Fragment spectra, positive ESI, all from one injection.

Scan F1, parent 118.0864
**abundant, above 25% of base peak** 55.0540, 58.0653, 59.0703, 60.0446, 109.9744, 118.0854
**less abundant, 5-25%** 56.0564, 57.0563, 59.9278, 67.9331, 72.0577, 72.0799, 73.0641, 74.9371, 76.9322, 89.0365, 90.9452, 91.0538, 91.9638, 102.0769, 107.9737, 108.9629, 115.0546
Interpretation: Tentative composition C5H12NO2+. Observed at 8.9 min.

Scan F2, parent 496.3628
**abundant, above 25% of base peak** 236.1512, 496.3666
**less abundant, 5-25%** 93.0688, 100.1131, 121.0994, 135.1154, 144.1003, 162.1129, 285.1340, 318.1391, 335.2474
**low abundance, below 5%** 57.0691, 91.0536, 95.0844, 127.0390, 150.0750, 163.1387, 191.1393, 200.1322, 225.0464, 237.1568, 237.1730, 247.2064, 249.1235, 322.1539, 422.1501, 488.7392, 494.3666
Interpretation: Tentative composition C28H50NO6+. Observed at 8.9 min.

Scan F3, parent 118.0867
**abundant, above 25% of base peak** 58.0651 [C3H8N+ (loss of C2H4O2)], 59.0729, 60.0459, 72.0813 [C4H10N+ (loss of CH2O2)], 109.9754, 118.0871 [C5H12NO2+ (precursor)]
**less abundant, 5-25%** 57.9349, 60.0734, 60.9621, 72.9366, 79.0275, 95.9489, 97.0062, 97.9881, 104.0628, 106.0359, 108.9574, 108.9658, 110.9511, 110.9621, 111.9388, 111.9579, 115.0053, 115.0497
**low abundance, below 5%** 74.9377, 90.9025, 102.0325, 112.9825
Interpretation: Composition C5H12NO2+; not identified further. This scan alone may not settle the call. Estimated probability 0.96. Observed at 8.9 min.

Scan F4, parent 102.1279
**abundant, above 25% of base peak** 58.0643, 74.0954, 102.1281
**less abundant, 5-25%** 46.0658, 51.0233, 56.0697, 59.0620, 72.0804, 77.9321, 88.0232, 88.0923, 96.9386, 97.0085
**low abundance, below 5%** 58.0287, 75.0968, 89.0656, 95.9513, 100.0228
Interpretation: Composition C6H16N+; not identified further. This scan alone may not settle the call. Observed at 8.9 min.

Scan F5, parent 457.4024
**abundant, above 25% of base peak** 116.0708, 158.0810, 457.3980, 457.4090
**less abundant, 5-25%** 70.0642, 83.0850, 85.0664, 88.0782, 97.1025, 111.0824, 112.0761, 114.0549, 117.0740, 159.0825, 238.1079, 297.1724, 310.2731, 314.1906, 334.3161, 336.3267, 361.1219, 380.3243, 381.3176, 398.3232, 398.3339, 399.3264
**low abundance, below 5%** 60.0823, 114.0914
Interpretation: Low-mass fragments fit 116.0708 C5H10NO2+, 114.0549 C5H8NO2+, 112.0761 C6H10NO+, 83.0850 C6H11+. Observed at 8.9 min.

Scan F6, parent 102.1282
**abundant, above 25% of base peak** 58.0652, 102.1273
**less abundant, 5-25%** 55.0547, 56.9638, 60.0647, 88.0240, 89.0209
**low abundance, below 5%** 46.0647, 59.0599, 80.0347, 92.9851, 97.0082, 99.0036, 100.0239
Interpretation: Composition C6H16N+; not identified further. This scan alone may not settle the call. Observed at 8.9 min.

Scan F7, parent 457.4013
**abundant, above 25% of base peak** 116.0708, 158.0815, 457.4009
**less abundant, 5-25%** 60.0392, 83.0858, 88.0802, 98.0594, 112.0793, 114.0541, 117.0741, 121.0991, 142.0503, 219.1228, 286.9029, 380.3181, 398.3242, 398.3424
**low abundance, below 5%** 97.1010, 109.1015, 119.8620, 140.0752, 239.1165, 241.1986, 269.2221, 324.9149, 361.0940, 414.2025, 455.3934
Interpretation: Low-mass fragments fit 158.0815 C7H12NO3+, 142.0503 C6H8NO3+, 116.0708 C5H10NO2+, 83.0858 C6H11+. Observed at 8.9 min.

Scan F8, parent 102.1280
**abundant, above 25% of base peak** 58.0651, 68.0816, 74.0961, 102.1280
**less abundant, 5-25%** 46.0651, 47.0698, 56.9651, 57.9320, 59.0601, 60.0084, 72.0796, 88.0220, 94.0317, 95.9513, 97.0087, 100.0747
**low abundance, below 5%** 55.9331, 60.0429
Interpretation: Composition C6H16N+; not identified further. This scan alone may not settle the call. Observed at 8.9 min.

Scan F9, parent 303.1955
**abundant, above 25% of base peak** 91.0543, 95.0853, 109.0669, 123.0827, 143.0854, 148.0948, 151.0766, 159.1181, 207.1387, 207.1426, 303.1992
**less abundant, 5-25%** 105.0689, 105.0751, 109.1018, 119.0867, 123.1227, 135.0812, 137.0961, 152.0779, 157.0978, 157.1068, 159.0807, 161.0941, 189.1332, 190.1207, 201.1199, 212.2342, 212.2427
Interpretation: Low-mass fragments fit 143.0854 C11H11+, 135.0812 C9H11O+, 109.1018 C8H13+, 95.0853 C7H11+, 91.0543 C7H7+. Commonly read as 91.0543 (benzyl or tropylium), though other structures fit. Observed at 9.0 min.

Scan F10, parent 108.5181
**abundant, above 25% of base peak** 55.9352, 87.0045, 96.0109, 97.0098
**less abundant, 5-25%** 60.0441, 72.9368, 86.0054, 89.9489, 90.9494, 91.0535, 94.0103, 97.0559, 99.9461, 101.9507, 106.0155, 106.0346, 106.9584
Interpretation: Not annotated. Observed at 9.0 min.

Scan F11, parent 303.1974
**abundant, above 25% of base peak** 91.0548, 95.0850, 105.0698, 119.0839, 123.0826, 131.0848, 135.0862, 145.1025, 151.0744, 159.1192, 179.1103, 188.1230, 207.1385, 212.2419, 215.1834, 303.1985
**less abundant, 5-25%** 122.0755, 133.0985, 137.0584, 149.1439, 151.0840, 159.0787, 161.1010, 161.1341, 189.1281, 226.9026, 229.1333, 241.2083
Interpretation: Low-mass fragments fit 95.0850 C7H11+, 91.0548 C7H7+. Commonly read as 91.0548 (benzyl or tropylium), though other structures fit. Observed at 9.0 min.

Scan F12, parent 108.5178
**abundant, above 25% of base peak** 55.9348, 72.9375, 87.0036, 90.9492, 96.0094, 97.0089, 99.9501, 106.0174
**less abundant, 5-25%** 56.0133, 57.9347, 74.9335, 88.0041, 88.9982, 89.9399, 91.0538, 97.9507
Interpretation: Not annotated. Observed at 9.0 min.

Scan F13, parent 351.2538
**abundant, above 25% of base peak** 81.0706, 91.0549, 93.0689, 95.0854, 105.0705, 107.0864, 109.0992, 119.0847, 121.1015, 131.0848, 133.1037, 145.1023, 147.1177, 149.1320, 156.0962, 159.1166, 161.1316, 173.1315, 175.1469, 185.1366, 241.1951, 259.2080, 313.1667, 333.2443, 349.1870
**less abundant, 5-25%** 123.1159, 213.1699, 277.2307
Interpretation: A weak lead: MG 18:4, C21H34O4, [M+H]+. Observed at 9.1 min.

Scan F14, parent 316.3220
**abundant, above 25% of base peak** 74.0601 [C3H8NO+], 316.3210 [C19H42NO2+ (precursor)]
**less abundant, 5-25%** 57.0699 [C4H9+], 58.0651 [C3H8N+], 85.1012 [C6H13+], 92.0712 [C3H10NO2+], 155.0250, 157.1039
**low abundance, below 5%** 71.0849 [C5H11+], 75.0653, 163.1188, 172.9217, 298.3054
Interpretation: Tentative composition C19H42NO2+. This scan alone may not settle the call. Estimated probability 0.78. Observed at 9.1 min.
Candidates, with the chance of each: 1-O-hexadecyl-2-amino-glycerol, CCCCCCCCCCCCCCCCOCC(N)CO as [M+H]+ 0.11 | FA 19:0, CCCCCCCCCCCCCCCCCCC(=O)O as [M+NH4]+ 0.03 | not listed 0.86

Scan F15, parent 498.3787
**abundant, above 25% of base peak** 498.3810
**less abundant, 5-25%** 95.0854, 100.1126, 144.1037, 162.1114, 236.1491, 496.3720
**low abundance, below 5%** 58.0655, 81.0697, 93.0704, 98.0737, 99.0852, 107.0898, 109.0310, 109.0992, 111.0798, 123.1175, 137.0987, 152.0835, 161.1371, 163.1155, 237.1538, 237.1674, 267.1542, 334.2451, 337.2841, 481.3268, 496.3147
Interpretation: Tentative composition C28H52NO6+. Observed at 9.1 min.

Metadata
Organism or sample type: Dictyotales
MS platform: UHPLC-ESI-MS qTof
Preparation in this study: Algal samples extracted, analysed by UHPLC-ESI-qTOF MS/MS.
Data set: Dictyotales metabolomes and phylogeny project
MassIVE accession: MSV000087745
